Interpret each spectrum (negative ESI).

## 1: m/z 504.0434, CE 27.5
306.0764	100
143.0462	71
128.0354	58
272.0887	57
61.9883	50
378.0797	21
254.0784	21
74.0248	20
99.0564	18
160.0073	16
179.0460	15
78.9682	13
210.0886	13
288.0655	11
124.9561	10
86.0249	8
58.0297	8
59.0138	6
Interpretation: By mass alone: 143.0462 C5H7N2O3-, 128.0354 C5H6NO3-, 99.0564 C4H7N2O-, 86.0249 C3H4NO2-, 74.0248 C2H4NO2-, 59.0138 C2H3O2-, 58.0297 C2H4NO-. Often a marker: 74.0248 (glycinate); isomers are possible.

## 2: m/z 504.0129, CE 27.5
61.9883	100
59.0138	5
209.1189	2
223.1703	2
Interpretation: Ranked ion formulas (unconfirmed): C14H18NO15S2- 0.79. By mass alone: 59.0138 C2H3O2-.

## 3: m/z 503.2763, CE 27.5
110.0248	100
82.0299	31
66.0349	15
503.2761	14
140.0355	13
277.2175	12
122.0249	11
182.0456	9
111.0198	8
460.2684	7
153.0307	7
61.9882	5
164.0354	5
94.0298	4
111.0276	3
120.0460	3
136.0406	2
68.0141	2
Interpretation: Ranked ion formulas (unconfirmed): C27H39N2O7- 0.69. If right, neutral C27H40N2O7, [M-H]-. Assuming C27H39N2O7-: assigned ions: 277.2175 C18H29O2-, 182.0456 C8H8NO4-, 164.0354 C8H6NO3-, 153.0307 C6H5N2O3-, 140.0355 C6H6NO3-, 122.0249 C6H4NO2-, 111.0198 C4H3N2O2-, 110.0248 C5H4NO2-, 94.0298 C5H4NO-, 82.0299 C4H4NO-, 66.0349 C4H4N-.

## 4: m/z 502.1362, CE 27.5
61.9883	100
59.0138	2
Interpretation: Ranked ion formulas (unconfirmed): C24H24NO11- 0.84; C25H28NO6S2- 0.12.

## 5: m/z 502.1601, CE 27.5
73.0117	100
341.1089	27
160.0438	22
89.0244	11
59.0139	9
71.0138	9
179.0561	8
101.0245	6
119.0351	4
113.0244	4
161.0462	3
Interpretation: Ranked ion formulas (unconfirmed): C18H32NO13S- 0.45. By mass alone: 101.0245 C4H5O3-, 89.0244 C3H5O3-, 71.0138 C3H3O2-, 59.0139 C2H3O2-.

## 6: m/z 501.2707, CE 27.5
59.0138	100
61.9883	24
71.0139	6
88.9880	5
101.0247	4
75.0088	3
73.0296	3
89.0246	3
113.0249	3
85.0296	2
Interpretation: By mass alone: 71.0139 C3H3O2-, 59.0138 C2H3O2-.

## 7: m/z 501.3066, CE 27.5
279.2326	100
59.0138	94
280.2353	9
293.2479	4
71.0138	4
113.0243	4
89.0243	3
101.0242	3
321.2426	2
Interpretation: Likely formula C24H42O7 ([M+CH3COO]-, ion C26H45O9-).
Annotated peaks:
59.0138 C2H3O2-
71.0138 C3H3O2-
279.2326 C18H31O2-

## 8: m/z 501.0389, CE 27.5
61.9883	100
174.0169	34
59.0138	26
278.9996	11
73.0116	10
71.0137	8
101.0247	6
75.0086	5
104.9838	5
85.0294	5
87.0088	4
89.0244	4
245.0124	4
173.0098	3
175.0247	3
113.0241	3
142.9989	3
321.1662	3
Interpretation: Ranked ion formulas (unconfirmed): C17H17N4O10S2- 0.25. By mass alone: 101.0247 C4H5O3-, 75.0086 C2H3O3-, 71.0137 C3H3O2-, 59.0138 C2H3O2-.

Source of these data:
Organism listed for the study: Allium macrostemon
Acquired on: Q Exactive
Dataset: Reference metabolome of Allium macrostemon, several tissues, redundant spectra removed
